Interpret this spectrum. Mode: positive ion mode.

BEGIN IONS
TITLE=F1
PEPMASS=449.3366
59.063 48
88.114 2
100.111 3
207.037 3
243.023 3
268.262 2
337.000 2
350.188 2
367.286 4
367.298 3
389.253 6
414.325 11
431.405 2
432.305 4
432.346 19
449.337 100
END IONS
Ion formula probably C26H45N2O4+. Another ion of the same compound would help confirm this. Eluted at 3.3 min.

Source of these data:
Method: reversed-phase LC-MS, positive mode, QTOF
Run type: pooled QC
Project: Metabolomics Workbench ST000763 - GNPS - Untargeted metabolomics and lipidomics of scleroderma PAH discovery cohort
